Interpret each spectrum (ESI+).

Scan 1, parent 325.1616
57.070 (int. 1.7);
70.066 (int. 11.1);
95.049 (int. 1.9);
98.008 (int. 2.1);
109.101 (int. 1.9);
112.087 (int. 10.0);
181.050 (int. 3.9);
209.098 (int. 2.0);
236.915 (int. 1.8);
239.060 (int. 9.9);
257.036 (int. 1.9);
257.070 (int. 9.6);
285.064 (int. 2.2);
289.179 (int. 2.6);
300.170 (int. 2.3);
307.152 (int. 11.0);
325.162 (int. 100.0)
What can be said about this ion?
Neutral losses: H2O to 307.152. Low-mass fragments fit 109.101 C8H13+, 95.049 C6H7O+, 70.066 C4H8N+, 57.070 C4H9+. Commonly read as 70.066 (proline immonium), though other structures fit. No formula scored well. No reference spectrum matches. It comes off at 87 s.

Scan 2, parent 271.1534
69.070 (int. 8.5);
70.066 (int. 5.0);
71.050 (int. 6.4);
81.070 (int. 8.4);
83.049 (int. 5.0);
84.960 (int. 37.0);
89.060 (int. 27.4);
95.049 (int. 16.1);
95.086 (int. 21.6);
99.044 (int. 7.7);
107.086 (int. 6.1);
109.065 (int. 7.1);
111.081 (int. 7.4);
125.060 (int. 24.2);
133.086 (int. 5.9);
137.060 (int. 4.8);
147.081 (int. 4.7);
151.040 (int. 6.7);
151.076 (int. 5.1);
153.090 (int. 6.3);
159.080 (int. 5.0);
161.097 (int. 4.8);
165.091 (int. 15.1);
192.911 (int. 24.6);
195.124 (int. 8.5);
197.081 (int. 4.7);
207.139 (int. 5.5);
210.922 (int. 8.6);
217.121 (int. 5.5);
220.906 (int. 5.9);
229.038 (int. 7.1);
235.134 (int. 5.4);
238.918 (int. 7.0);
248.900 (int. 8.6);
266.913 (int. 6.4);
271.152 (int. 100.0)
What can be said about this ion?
Neutral losses: 2 H2O to 235.134, 3 H2O to 217.121. Low-mass fragments fit 111.081 C7H11O+, 95.086 C7H11+, 89.060 C4H9O2+, 81.070 C6H9+, 69.070 C5H9+. Commonly read as 89.060 (polyethylene glycol unit), though other structures fit. No formula scored well. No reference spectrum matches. It comes off at 88 s.

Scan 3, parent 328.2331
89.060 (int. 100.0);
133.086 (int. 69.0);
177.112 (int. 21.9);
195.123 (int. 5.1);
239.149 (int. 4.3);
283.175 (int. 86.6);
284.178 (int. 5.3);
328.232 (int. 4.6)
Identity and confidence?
Neutral losses: C2H7N to 283.175. Tentatively CCOCCOCCOCCOCCOCCOCCO (C14H30O7, [M+NH4]+). Likely class: Organooxygen compounds. Estimated probability 0.63. It comes off at 89 s.
Chance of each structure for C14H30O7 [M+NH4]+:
  CCOCCOCCOCCOCCOCCOCCO: 63%
  other: 37%

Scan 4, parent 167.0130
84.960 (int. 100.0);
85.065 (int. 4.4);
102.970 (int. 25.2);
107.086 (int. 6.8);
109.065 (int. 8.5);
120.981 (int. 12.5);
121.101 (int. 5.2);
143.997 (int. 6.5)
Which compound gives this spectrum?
Likely inorganic or metal-containing ion. Estimated probability 0.80. It comes off at 89 s.

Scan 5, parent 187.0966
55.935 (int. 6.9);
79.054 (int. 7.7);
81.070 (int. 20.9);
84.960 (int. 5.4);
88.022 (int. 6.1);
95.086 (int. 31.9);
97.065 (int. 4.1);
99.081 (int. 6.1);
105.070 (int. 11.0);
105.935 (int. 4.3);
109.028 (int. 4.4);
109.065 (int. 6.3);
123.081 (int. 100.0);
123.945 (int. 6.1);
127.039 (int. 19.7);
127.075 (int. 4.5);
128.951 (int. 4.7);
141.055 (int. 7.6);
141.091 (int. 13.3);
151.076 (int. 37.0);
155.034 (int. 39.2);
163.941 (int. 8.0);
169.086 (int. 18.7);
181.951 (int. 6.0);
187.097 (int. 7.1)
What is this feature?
Neutral losses: H2O to 169.086, 2 H2O to 151.076, CH2O2 to 141.091. Fragments: 151.076 C9H11O2+, 127.039 C6H7O3+, 95.086 C7H11+, 81.070 C6H9+. Likely formula C9H14O4 ([M+H]+, ion C9H15O4+). Estimated probability 0.89. It comes off at 90 s.

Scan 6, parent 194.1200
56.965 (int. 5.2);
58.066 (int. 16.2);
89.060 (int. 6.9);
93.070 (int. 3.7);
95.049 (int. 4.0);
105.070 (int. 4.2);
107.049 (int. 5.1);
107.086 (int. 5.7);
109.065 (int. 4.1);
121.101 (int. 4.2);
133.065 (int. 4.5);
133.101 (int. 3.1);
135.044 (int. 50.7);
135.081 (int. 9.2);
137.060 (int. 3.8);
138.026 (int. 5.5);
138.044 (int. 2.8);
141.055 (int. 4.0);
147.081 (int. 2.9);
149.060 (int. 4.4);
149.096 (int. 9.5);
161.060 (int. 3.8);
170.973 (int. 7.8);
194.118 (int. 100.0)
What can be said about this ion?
Low-mass fragments fit 89.060 C4H9O2+, 58.066 C3H8N+. No formula scored well. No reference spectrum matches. It comes off at 90 s.

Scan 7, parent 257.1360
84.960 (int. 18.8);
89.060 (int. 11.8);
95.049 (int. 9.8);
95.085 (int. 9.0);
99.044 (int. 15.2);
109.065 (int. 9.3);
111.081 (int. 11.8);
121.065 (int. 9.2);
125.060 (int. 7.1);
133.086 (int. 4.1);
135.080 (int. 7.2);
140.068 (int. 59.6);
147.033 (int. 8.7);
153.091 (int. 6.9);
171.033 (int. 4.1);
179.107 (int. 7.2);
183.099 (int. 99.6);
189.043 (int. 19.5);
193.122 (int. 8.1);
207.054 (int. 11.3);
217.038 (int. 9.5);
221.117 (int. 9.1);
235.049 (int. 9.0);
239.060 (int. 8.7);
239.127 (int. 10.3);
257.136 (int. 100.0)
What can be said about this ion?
Neutral losses: H2O to 239.127. Low-mass fragments fit 95.085 C7H11+, 89.060 C4H9O2+. No formula scored well. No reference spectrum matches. It comes off at 91 s.

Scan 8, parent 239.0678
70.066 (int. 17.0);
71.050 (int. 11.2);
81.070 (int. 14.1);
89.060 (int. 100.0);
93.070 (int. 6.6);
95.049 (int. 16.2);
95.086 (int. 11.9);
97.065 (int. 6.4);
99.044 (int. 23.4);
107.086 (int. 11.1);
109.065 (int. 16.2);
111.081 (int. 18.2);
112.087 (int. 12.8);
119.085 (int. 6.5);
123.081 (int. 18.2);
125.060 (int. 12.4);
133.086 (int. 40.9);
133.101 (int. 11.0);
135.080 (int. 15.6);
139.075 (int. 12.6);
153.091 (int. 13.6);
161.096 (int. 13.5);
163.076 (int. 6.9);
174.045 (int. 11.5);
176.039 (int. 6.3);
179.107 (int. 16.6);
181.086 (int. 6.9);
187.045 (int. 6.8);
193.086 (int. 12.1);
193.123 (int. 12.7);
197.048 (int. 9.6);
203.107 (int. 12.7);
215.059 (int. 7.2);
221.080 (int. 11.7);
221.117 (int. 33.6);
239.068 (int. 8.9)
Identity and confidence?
Low-mass fragments fit 133.086 C6H13O3+, 109.065 C7H9O+, 89.060 C4H9O2+, 81.070 C6H9+, 70.066 C4H8N+. Commonly read as 133.086 (polyethylene glycol unit), 89.060 (polyethylene glycol unit), 70.066 (proline immonium), though other structures fit. No formula scored well. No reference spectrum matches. It comes off at 91 s.

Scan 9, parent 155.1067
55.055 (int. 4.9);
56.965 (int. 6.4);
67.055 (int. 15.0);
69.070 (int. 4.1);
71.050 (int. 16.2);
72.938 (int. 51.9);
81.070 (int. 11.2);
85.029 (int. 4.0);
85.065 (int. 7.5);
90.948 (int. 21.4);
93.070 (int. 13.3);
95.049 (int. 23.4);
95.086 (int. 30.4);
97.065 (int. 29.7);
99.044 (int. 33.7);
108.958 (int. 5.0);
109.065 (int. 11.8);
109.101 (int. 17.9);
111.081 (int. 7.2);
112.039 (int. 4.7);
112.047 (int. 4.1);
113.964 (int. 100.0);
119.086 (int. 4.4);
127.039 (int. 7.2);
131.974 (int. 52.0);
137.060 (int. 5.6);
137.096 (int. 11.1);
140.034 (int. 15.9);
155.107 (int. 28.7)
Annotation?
Neutral losses: CH2O2 to 109.101, C2H6O to 109.065, C4H8 to 99.044, C2H4O2 to 95.086. The ion is C9H15O2+. May be an in-source fragment. It comes off at 92 s.

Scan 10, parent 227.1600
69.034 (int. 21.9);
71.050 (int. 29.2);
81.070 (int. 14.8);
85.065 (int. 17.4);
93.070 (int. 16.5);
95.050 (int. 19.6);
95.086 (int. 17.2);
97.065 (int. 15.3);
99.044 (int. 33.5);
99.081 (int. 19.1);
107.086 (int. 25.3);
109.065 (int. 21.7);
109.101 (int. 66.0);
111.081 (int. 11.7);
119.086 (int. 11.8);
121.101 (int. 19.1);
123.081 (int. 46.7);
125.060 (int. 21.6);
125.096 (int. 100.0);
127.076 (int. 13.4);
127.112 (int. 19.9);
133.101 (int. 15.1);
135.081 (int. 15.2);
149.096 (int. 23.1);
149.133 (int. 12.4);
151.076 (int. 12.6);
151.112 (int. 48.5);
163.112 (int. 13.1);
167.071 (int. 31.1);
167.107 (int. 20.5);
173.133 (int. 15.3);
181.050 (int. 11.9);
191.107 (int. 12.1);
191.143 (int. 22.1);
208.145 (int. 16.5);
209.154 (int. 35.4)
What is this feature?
Low-mass fragments fit 149.133 C11H17+. No formula scored well. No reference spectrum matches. It comes off at 92 s.

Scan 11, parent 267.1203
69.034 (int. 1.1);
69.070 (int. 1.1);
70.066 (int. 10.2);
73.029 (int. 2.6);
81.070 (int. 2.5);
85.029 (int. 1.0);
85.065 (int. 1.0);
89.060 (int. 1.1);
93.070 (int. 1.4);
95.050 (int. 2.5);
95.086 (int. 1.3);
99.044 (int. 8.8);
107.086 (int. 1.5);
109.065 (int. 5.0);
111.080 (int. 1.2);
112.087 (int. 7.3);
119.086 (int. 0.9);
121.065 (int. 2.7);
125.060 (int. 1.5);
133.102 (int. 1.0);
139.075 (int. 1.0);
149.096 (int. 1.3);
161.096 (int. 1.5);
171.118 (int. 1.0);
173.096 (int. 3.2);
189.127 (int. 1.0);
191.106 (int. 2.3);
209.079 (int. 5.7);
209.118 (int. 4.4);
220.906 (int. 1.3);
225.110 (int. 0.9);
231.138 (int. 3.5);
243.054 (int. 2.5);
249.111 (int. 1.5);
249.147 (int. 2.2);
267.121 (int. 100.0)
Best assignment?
Low-mass fragments fit 107.086 C8H11+, 95.050 C6H7O+, 81.070 C6H9+, 73.029 C3H5O2+, 70.066 C4H8N+. Commonly read as 70.066 (proline immonium), though other structures fit. No formula scored well. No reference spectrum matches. It comes off at 93 s.

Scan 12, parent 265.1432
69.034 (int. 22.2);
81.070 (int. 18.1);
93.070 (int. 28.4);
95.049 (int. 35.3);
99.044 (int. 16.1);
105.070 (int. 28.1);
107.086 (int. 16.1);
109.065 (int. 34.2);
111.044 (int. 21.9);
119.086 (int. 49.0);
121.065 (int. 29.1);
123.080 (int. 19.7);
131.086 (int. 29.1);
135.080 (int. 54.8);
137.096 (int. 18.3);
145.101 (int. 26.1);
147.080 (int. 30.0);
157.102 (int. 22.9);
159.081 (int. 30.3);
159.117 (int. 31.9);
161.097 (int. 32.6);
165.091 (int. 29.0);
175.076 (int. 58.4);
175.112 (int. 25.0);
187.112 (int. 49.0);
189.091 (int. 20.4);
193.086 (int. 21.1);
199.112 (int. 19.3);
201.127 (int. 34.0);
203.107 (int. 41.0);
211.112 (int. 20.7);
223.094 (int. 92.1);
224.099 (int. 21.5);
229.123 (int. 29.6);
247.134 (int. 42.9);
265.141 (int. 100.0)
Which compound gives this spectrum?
Neutral losses: H2O to 247.134, 2 H2O to 229.123, CH2O2 + H2O to 201.127, C6H10O4 to 119.086. Low-mass fragments fit 159.117 C12H15+, 131.086 C10H11+, 119.086 C9H11+, 109.065 C7H9O+, 95.049 C6H7O+. No formula scored well. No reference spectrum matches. It comes off at 94 s.

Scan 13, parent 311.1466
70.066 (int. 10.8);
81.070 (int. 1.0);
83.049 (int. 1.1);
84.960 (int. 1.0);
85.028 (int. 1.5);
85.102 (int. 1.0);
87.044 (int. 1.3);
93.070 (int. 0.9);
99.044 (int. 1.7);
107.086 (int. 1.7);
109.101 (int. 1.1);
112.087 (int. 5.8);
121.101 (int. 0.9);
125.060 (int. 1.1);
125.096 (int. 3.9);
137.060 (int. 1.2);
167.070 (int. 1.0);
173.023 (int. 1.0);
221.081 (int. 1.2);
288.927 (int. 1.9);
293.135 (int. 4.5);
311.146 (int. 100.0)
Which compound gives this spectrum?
Neutral losses: H2O to 293.135. Tentative formulas, best first: C12H19N6O4+ 0.78. If right, neutral C12H18N6O4, [M+H]+. Assuming C12H19N6O4+: main product ions: 293.135 C12H17N6O3+, 112.087 C5H10N3+, 99.044 C5H7O2+, 70.066 C4H8N+. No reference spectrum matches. It comes off at 95 s.

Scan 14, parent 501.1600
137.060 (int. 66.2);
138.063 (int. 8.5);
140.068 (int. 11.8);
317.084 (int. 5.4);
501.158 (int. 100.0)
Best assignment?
Fragment formulas: 317.084 C11H18NaO9+, 137.060 C8H9O2+. Tentatively Kelampayoside A, COc1cc(OC2OC(COC3OCC(O)(CO)C3O)C(O)C(O)C2O)cc(OC)c1OC or a related isomer (C20H30O13, [M+Na]+). Estimated probability 0.66. It comes off at 95 s.
Chance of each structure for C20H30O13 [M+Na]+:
  Kelampayoside A, COc1cc(OC2OC(COC3OCC(O)(CO)C3O)C(O)C(O)C2O)cc(OC)c1OC: 14%
  COc1cc(OC2OC(COC3OCC(O)C(O)C3O)C(O)C(O)C2O)cc(OC)c1OC: 4%
  other: 82%

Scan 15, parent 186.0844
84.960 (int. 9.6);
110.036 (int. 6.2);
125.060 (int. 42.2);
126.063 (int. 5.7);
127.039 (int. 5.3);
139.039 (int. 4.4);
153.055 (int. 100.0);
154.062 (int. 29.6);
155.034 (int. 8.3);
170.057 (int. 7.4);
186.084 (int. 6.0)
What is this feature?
Likely 3,4,5-Trimethoxyphenol, COc1cc(O)cc(OC)c1OC or a close isomer (C9H12O4, [M+H]+). Likely class: Phenols. The selected precursor is its M+1 isotope peak. Estimated probability 0.73. It comes off at 96 s.

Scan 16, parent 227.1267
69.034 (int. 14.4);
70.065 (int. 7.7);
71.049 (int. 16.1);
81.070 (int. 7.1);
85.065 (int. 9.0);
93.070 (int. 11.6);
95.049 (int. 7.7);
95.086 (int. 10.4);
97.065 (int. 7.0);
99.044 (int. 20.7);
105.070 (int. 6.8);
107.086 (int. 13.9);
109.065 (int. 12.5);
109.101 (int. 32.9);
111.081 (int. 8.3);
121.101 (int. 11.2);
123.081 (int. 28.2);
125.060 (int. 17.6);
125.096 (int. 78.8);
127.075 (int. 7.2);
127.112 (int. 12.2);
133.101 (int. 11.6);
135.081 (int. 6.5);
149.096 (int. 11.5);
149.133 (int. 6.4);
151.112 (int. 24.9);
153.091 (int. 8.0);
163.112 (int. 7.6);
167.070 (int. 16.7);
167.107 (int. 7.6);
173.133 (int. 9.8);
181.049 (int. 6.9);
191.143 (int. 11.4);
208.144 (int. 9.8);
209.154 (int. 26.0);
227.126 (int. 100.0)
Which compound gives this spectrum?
Neutral losses: C5H8O4 to 95.086. Low-mass fragments fit 109.101 C8H13+, 107.086 C8H11+, 93.070 C7H9+, 71.049 C4H7O+, 69.034 C4H5O+. Tentative formulas, best first: C12H19O4+ 0.76. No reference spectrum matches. It comes off at 96 s.

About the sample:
Sample origin: Homo sapiens
Mass spectrometer: Q Exactive
Preparation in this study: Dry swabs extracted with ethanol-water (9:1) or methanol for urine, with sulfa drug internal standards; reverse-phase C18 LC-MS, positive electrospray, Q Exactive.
Run details: extract: ethanol-water (9:1); material: arm skin; clinical group: healthy; method: C18 positive ESI, Q Exactive
Project: Amerindians UrbanizationGradient
Accession: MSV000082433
